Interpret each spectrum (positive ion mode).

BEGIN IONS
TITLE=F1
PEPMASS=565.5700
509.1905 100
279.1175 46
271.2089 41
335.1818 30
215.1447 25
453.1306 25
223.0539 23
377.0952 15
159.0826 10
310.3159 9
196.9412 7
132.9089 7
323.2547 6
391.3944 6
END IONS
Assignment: Best ion formula, uncertain: C36H73N2O2+. Elutes at 40.4 min.

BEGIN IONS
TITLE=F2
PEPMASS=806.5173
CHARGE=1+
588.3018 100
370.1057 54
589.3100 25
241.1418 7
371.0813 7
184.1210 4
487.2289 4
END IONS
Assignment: Ion C48H69N3NaO6+, likely [M+Na]+ of C48H69N3O6; structure open. Class: Benzene and substituted derivatives. A better scan would help confirm this. Elutes at 40.7 min.
Structure candidates for C48H69N3O6 [M+Na]+, most likely first: Irganox 3114, CC(C)(C)c1cc(Cn2c(=O)n(Cc3cc(C(C)(C)C)c(O)c(C(C)(C)C)c3)c(=O)n(Cc3cc(C(C)(C)C)c(O)c(C(C)(C)C)c3)c2=O)cc(C(C)(C)C)c1O (30%) | something else (70%)
Peak assignments: m/z 589.3100 C36H42N2NaO4+

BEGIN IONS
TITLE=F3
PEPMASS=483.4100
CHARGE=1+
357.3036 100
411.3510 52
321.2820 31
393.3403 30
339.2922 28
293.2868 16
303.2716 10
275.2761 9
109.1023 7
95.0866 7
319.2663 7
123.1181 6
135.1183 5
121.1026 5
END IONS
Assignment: Ranked ion formulas (unconfirmed): C30H51N4O+ 0.24. Elutes at 40.9 min.

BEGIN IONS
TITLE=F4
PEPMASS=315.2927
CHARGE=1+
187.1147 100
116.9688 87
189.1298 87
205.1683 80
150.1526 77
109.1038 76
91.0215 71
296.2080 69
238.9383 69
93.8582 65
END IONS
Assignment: Best ion formula, uncertain: C19H39O3+. This ion alone may not settle the call. Elutes at 41.1 min.

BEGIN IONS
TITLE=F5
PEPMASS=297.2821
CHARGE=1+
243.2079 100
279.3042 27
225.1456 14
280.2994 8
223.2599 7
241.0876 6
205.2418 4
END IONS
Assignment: Best ion formula, uncertain: C19H37O2+. A better scan would help confirm this. Some main peaks are unassigned, so the spectrum may be mixed. Elutes at 41.3 min.

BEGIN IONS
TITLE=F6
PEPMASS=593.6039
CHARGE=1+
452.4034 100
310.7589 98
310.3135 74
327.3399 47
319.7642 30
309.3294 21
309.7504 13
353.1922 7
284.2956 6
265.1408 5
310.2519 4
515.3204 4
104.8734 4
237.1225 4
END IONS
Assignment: Best ion formula, uncertain: C38H77N2O2+. Some main peaks are unassigned, so the spectrum may be mixed. Elutes at 41.3 min.

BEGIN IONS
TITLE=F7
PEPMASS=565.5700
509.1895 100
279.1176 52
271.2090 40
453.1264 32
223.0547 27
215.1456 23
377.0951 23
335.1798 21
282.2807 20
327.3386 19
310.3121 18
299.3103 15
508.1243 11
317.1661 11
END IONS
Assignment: Best ion formula, uncertain: C36H73N2O2+. Elutes at 41.4 min.

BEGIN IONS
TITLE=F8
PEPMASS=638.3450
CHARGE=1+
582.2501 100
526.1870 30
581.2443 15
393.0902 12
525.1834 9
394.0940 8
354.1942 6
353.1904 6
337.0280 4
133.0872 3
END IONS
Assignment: Best ion formula, uncertain: C33H54NO7P2+. This ion alone may not settle the call. Some main peaks are unassigned, so the spectrum may be mixed. Elutes at 41.5 min.

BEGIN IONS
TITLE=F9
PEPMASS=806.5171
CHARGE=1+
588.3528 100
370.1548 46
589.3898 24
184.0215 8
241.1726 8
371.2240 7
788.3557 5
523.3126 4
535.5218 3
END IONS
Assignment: Ion C48H69N3NaO6+, likely [M+Na]+ of C48H69N3O6; structure open. A better scan would help confirm this. Elutes at 41.8 min.
Structure candidates for C48H69N3O6 [M+Na]+, most likely first: Irganox 3114, CC(C)(C)c1cc(Cn2c(=O)n(Cc3cc(C(C)(C)C)c(O)c(C(C)(C)C)c3)c(=O)n(Cc3cc(C(C)(C)C)c(O)c(C(C)(C)C)c3)c2=O)cc(C(C)(C)C)c1O (30%) | something else (70%)
Peak assignments: m/z 184.0215 C5H7NNaO5+

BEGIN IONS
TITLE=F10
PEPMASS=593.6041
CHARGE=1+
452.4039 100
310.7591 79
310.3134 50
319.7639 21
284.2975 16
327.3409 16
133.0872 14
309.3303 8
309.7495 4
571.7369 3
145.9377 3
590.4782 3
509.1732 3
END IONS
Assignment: Best ion formula, uncertain: C38H77N2O2+. Some main peaks are unassigned, so the spectrum may be mixed. Elutes at 42.4 min.

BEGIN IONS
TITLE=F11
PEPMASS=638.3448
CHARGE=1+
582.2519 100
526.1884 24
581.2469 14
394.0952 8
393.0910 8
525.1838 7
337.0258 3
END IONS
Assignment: Best ion formula, uncertain: C33H54NO7P2+. This ion alone may not settle the call. Some main peaks are unassigned, so the spectrum may be mixed. Elutes at 42.5 min.

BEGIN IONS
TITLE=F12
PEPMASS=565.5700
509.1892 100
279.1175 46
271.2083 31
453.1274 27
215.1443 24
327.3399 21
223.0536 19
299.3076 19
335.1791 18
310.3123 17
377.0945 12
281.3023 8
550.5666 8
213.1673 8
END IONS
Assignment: Best ion formula, uncertain: C36H73N2O2+. Elutes at 42.5 min.

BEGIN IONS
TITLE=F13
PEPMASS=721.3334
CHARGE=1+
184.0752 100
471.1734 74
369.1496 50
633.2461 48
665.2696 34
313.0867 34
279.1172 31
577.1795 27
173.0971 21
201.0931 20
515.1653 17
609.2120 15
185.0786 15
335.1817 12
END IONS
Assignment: Ranked ion formulas (unconfirmed): C33H53O17+ 0.40. Precursor loses C4H8 to 665.2696. Elutes at 42.7 min.

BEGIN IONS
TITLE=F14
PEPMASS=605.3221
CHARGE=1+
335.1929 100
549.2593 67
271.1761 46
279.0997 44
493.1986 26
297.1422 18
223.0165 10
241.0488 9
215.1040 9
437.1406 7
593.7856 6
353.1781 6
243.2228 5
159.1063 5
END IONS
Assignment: Likely Bis (2,4-di-tert-butylphenyl) pentaerythritol diphosphite, CC(C)(C)c1ccc(OP2OCC3(CO2)COP(Oc2ccc(C(C)(C)C)cc2C(C)(C)C)OC3)c(C(C)(C)C)c1 (C33H50O6P2, [M+H]+). Class: Benzene and substituted derivatives. A better scan would help confirm this. Elutes at 43.0 min.
Structure candidates for C33H50O6P2 [M+H]+, most likely first: Bis (2,4-di-tert-butylphenyl) pentaerythritol diphosphite, CC(C)(C)c1ccc(OP2OCC3(CO2)COP(Oc2ccc(C(C)(C)C)cc2C(C)(C)C)OC3)c(C(C)(C)C)c1 (73%) | something else (27%)
Peak assignments: m/z 549.2593 C29H43O6P2+ (C4H8 lost) | m/z 493.1986 C25H35O6P2+

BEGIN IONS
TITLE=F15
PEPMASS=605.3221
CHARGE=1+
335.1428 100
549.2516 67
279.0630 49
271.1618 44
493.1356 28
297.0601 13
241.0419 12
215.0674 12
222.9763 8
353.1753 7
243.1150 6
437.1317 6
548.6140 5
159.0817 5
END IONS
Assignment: The ion is C33H51O6P2+. A better scan would help confirm this. Elutes at 43.0 min.

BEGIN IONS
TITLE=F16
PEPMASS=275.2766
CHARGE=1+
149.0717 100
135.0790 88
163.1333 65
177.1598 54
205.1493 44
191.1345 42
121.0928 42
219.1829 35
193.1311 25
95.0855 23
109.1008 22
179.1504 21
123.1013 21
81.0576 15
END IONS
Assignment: The ion is C20H35+. A better scan would help confirm this. Some main peaks are unassigned, so the spectrum may be mixed. Elutes at 43.3 min.

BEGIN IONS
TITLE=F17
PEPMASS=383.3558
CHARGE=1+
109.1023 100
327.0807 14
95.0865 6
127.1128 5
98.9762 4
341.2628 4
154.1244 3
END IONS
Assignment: Ion C24H47O3+, likely [M+H]+ of C24H46O3; structure open. Class: Fatty Acyls. Elutes at 43.5 min.
Peak assignments: m/z 127.1128 C8H15O+ | m/z 109.1023 C8H13+ | m/z 95.0865 C7H11+

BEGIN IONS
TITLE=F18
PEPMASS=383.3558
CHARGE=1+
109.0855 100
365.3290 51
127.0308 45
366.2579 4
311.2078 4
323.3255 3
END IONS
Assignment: Best ion formula, uncertain: C24H47O3+. A better scan would help confirm this. Some main peaks are unassigned, so the spectrum may be mixed. Elutes at 43.5 min.

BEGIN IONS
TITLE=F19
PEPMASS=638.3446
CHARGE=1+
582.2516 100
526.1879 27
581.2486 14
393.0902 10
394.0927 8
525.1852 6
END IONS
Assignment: Best ion formula, uncertain: C33H54NO7P2+. This ion alone may not settle the call. Some main peaks are unassigned, so the spectrum may be mixed. Elutes at 43.6 min.

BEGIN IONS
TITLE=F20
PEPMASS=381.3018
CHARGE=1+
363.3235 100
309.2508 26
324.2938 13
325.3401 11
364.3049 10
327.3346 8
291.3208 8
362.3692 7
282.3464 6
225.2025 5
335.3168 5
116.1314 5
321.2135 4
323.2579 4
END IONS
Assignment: Best ion formula, uncertain: C21H42NaO4+. This ion alone may not settle the call. Elutes at 44.3 min.

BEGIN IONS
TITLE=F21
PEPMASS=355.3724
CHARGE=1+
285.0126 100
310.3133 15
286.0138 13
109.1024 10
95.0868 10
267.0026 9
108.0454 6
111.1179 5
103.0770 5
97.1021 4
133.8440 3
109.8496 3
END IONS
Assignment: Likely siloxane background ion. Elutes at 44.4 min.

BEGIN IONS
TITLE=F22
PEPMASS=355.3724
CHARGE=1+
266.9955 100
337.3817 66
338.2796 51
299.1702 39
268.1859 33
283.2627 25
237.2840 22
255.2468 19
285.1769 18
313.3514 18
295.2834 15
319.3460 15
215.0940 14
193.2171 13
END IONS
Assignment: Likely siloxane background ion. A better scan would help confirm this. Elutes at 44.4 min.

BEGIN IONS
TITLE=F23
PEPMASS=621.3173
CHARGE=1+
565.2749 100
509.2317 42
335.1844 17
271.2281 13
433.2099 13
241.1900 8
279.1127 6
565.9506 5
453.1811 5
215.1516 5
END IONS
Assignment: The ion is C33H51O7P2+. A better scan would help confirm this. Elutes at 44.6 min.

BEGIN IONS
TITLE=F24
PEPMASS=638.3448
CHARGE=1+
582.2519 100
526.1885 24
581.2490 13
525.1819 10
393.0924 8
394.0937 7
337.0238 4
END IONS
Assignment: Best ion formula, uncertain: C33H54NO7P2+. This ion alone may not settle the call. Some main peaks are unassigned, so the spectrum may be mixed. Elutes at 44.6 min.

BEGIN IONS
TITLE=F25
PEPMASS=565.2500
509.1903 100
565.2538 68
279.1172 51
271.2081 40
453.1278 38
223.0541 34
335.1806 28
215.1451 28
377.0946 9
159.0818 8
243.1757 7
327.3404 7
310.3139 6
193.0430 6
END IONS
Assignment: Best ion formula, uncertain: C29H43O7P2+. Elutes at 44.7 min.
Peak assignments: m/z 565.2538 precursor | m/z 509.1903 C25H35O7P2+ (C4H8 lost) | m/z 453.1278 C21H27O7P2+ | m/z 377.0946 C15H23O7P2+ | m/z 271.2081 C19H27O+ | m/z 243.1757 C17H23O+ | m/z 215.1451 C15H19O+ | m/z 159.0818 C11H11O+

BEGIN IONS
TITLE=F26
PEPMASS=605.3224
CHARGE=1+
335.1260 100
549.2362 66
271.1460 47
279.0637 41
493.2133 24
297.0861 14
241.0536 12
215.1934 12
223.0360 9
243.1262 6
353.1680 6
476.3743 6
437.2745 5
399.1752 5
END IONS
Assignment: The ion is C33H51O6P2+. A better scan would help confirm this. Elutes at 45.1 min.

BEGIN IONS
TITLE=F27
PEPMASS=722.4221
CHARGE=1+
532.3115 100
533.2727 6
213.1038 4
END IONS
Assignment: [M+Na]+ of C42H57N3O6; best candidate, uncertain: Antioxidant TH-1790, Cc1cc(C(C)(C)C)c(O)c(C)c1Cn1c(=O)n(Cc2c(C)cc(C(C)(C)C)c(O)c2C)c(=O)n(Cc2c(C)cc(C(C)(C)C)c(O)c2C)c1=O. Class: Benzene and substituted derivatives. A better scan would help confirm this. Elutes at 45.2 min.
Structure candidates for C42H57N3O6 [M+Na]+, most likely first: Antioxidant TH-1790, Cc1cc(C(C)(C)C)c(O)c(C)c1Cn1c(=O)n(Cc2c(C)cc(C(C)(C)C)c(O)c2C)c(=O)n(Cc2c(C)cc(C(C)(C)C)c(O)c2C)c1=O (53%) | CCc1cc(Cn2c(=O)n(Cc3cc(CC)c(O)c(C(C)(C)C)c3)c(=O)n(Cc3cc(CC)c(O)c(C(C)(C)C)c3)c2=O)cc(C(C)(C)C)c1O (3%) | CC(C)c1cc(Cn2c(=O)n(Cc3cc(C(C)C)c(O)c(C(C)C)c3)c(=O)n(Cc3cc(C(C)C)c(O)c(C(C)C)c3)c2=O)cc(C(C)C)c1O (3%) | something else (41%)

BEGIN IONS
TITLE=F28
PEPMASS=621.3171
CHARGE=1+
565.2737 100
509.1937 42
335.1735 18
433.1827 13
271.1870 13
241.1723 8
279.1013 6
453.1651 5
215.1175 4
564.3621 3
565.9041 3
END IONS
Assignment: The ion is C33H51O7P2+. A better scan would help confirm this. Some main peaks are unassigned, so the spectrum may be mixed. Elutes at 45.6 min.

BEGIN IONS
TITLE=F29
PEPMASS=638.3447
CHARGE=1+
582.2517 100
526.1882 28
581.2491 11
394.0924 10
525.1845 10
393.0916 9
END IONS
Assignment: Best ion formula, uncertain: C33H54NO7P2+. This ion alone may not settle the call. Some main peaks are unassigned, so the spectrum may be mixed. Elutes at 45.7 min.

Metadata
Organism or sample type: Mus musculus
Acquired on: LTQ Orbitrap Velos
Preparation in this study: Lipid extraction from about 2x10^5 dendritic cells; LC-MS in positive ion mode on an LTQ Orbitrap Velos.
Study design: Lipidomics of mouse dendritic cells infected with wild-type West Nile virus (NY strain), compared with mock-inoculated and untreated cells. Cells were sampled over a time course from 0 to 24 hours with two biological replicates per condition.
Time: 12 h
Method: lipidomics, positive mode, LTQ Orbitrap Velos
Material: dendritic cells
Treatment: West Nile virus wild type (WNV-NY)
Project: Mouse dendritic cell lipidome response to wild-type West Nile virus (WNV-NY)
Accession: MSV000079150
